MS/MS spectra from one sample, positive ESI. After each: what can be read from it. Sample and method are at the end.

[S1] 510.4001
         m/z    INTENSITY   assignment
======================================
     255.231          100  C16H31O2+
     256.235           17
     493.374           16
     494.377            4
     510.400           10 C26H56NO8+ precursor
Interpretation: [M+NH4]+ of C26H52O8; a weak lead is CCCCCCCCCCCCCC(=O)OCCOCCOCCOCCOCCOCCO or something close to it. Estimated probability 0.60. Retention 416 s.
Ranked candidates for C26H52O8 [M+NH4]+: 0.60 CCCCCCCCCCCCCC(=O)OCCOCCOCCOCCOCCOCCO; 0.40 other

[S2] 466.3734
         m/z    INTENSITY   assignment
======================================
     255.231          100  C16H31O2+
     256.235           16
     449.347           11 C24H49O7+ loss of NH3
     466.374            4 C24H52NO7+ precursor
Interpretation: [M+NH4]+ of C24H48O7; a weak lead is CCCCCCCCCCCCCC(=O)OCCOCCOCCOCCOCCO or something close to it. Estimated probability 0.67. Retention 419 s.
Ranked candidates for C24H48O7 [M+NH4]+: 0.67 CCCCCCCCCCCCCC(=O)OCCOCCOCCOCCOCCO; 0.33 other

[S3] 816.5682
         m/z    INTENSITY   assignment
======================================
     171.137          100  C10H19O2+
     172.141            9
     816.570           43 C40H82NO15+ precursor
Interpretation: Best ion formula, uncertain: C40H82NO15+. Estimated probability 0.54. Retention 420 s.
Ranked candidates for C40H78O15 [M+NH4]+: 0.30 CCCCCCCC(=O)OCCOCCOCCOCCOCCOCCOCCOCCOCCOCCOCCOCCOC(=O)CCCCCCC; 0.08 CCCCC(CC)C(=O)OCCOCCOCCOCCOCCOCCOCCOCCOCCOCCOCCOCCOC(=O)C(CC)CCCC; 0.62 other

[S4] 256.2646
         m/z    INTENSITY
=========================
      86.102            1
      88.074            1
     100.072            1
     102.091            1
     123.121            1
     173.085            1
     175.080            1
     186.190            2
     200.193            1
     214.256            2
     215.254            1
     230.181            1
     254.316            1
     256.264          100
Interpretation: Composition C16H34NO+; not identified further. A better scan would help confirm this. Retention 422 s.

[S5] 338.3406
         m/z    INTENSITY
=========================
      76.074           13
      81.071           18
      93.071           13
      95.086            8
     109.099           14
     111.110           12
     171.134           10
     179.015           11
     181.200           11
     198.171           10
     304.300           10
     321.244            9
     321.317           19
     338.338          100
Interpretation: Composition C22H44NO+; not identified further. A better scan would help confirm this. Retention 425 s.

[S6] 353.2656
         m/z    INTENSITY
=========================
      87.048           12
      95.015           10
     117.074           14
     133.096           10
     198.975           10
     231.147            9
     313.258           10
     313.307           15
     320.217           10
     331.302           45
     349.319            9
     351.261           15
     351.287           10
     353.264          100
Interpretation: Composition C19H38NaO4+; not identified further. This ion alone may not settle the call. Much of the strong signal is not assigned to this ion. Retention 429 s.

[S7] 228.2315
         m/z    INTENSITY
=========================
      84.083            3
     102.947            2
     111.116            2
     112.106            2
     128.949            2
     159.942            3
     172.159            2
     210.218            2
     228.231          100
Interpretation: Best ion formula, uncertain: C14H30NO+. Retention 432 s.

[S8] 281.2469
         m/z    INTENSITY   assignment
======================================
      83.084           41     C6H11+
      95.085           35     C7H11+
      97.100           59     C7H13+
     109.100           34     C8H13+
     111.117           29     C8H15+
     121.100           22     C9H13+
     149.132           22    C11H17+
     165.128           28
     179.143           26   C12H19O+
     193.159           29
     245.227           57 C18H29+ loss of 2 H2O
     263.236          100 C18H31O+ loss of H2O
     264.238           31
     281.246           23 C18H33O2+ precursor
Interpretation: C18H33O2+; most likely C18H32O2 as [M+H]+. No structure assigned. Estimated probability 0.83. Retention 436 s.

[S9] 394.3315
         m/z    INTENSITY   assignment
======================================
      81.071           13
      86.097           31    C5H12N+
      87.100            4
      97.103            4
     109.102            5     C8H13+
     132.102          100  C6H14NO2+
     133.101           13    C10H13+
     181.156            4
     195.125            4
     259.249            5
     263.236            4
     348.326            8 C23H42NO+ loss of CH2O2
     349.323           10
     394.327           25 C24H44NO3+ precursor
Interpretation: A weak lead: FA 18:2 amide of leucine, C24H43NO3, [M+H]+. Estimated probability 0.63. Retention 436 s.

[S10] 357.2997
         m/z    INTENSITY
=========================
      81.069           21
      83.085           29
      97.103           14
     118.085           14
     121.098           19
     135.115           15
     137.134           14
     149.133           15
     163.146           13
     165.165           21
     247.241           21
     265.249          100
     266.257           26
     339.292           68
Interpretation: Composition C21H41O4+; not identified further. A better scan would help confirm this. Retention 438 s.

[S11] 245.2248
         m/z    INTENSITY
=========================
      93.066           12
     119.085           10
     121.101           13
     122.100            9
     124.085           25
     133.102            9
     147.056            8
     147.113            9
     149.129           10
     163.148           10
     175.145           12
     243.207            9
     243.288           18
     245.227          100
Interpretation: Small ions: 163.148 C12H19+, 121.101 C9H13+, 119.085 C9H11+. Retention 439 s.

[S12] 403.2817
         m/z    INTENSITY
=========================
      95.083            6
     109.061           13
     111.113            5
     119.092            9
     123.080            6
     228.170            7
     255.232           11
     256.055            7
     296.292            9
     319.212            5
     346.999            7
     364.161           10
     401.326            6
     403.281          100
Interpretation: Small ions: 123.080 C8H11O+. Retention 439 s.

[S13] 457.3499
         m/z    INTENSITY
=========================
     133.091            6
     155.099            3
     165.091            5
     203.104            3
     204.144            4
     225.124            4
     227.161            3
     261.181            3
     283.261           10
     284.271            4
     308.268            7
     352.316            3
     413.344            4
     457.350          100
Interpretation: Best ion formula, uncertain: C26H49O6+. A better scan would help confirm this. Retention 439 s.

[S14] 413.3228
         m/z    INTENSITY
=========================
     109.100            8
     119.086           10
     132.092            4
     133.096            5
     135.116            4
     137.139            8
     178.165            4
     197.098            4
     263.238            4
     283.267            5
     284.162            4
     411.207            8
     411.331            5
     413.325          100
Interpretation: Small ions: 135.116 C10H15+, 133.096 C5H13N2O2+, 119.086 C9H11+, 109.100 C8H13+. Retention 440 s.

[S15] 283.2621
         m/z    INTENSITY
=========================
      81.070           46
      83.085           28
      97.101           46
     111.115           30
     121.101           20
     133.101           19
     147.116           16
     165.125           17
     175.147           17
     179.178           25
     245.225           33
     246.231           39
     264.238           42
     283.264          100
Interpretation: Small ions: 97.101 C7H13+, 83.085 C6H11+, 81.070 C6H9+. Retention 440 s.

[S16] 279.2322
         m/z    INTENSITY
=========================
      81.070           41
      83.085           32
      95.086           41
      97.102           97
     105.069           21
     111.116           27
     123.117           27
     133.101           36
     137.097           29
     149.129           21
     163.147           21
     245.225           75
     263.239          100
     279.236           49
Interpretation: Composition C18H31O2+; not identified further. Retention 440 s.

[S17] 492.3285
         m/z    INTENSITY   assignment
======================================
      89.060            8
     123.119            4
     133.089            7
     144.077            4
     166.094            4
     171.135            6
     177.112            5
     188.101            7
     239.239            4
     255.233            3
     283.224            4  C17H31O3+
     283.262          100  C18H35O2+
     284.266           12
     285.266            4
Interpretation: Best ion formula, uncertain: C28H46NO6+. A better scan would help confirm this. Estimated probability 0.66. Retention 442 s.

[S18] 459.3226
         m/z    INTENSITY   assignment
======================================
      89.059           18
     133.085           34
     177.112           13
     221.136            4
     239.238            3
     283.262          100  C18H35O2+
     284.266           15
     457.350            6
Interpretation: Best ion formula, uncertain: C27H43N2O4+. A better scan would help confirm this. Estimated probability 0.71. Retention 443 s.

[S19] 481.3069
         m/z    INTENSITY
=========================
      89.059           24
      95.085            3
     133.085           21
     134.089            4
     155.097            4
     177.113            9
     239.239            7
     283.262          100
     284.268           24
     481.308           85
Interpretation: Small ions: 133.085 C6H13O3+, 89.059 C4H9O2+. Retention 443 s.

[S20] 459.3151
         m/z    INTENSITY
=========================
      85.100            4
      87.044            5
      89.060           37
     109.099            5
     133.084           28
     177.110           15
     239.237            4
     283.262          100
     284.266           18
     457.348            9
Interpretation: Small ions: 89.060 C4H9O2+, 87.044 C4H7O2+. Retention 444 s.

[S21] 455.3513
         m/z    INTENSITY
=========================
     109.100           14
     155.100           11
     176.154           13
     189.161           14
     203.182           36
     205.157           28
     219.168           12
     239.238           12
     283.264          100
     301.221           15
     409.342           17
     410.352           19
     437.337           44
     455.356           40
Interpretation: Composition C30H47O3+; not identified further. Retention 444 s.

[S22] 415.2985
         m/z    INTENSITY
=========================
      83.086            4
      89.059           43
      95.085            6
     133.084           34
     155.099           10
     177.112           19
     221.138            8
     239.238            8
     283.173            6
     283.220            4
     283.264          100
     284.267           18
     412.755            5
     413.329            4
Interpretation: Small ions: 95.085 C7H11+, 89.059 C4H9O2+. Retention 444 s.

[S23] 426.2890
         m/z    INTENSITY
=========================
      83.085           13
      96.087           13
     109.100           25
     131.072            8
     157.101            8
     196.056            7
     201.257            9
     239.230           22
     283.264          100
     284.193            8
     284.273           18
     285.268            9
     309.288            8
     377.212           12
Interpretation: Small ions: 157.101 C12H13+, 83.085 C6H11+. Retention 445 s.

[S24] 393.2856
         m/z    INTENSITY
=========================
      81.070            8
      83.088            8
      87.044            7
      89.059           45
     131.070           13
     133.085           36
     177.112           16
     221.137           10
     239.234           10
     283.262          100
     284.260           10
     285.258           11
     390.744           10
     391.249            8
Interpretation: Formula candidates: C20H41O7+ (score 0.44, explains 58%). Small ions: 131.070 C6H11O3+, 89.059 C4H9O2+, 87.044 C4H7O2+, 81.070 C6H9+. Retention 446 s.

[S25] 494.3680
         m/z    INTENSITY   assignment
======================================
      89.058           18
     131.066            8
     139.937            7
     149.136            6
     188.101            6
     221.137           11
     252.188            7
     255.231          100  C16H31O2+
     256.231           10
     283.260            8
     309.270           28
     310.281            9
     439.755            6
     494.373           26
Interpretation: Best ion formula, uncertain: C29H52NO3S+. A better scan would help confirm this. Estimated probability 0.75. Retention 447 s.

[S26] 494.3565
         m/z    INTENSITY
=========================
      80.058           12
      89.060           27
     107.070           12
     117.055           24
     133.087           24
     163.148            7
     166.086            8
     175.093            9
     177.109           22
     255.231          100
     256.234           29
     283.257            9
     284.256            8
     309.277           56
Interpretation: Small ions: 166.086 C9H12NO2+, 163.148 C12H19+, 107.070 C4H11O3+, 89.060 C4H9O2+. Retention 447 s.

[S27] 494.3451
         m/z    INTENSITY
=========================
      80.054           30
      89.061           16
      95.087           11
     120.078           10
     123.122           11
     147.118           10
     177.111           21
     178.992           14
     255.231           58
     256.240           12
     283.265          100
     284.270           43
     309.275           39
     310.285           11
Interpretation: Best ion formula, uncertain: C28H48NO6+. A better scan would help confirm this. Retention 448 s.

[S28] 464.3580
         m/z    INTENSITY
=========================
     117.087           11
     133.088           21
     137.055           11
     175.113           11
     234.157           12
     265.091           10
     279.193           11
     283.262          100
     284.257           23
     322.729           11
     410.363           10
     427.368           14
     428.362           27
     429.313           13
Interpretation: Best ion formula, uncertain: C24H50NO7+. Retention 453 s.

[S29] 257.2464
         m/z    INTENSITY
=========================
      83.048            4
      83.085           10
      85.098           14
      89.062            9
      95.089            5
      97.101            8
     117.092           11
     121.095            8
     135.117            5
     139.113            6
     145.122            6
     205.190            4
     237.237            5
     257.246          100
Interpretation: C16H33O2+; most likely C16H32O2 as [M+H]+. No structure assigned. Retention 454 s.

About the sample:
Source: Homo sapiens
MS platform: maXis
Study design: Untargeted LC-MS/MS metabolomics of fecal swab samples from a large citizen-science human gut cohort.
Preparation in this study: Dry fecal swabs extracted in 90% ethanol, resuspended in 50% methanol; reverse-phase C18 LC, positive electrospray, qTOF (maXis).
Material: feces
Extract: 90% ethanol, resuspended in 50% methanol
Dataset: AmericanGut3K dataset
Keywords: Fecal
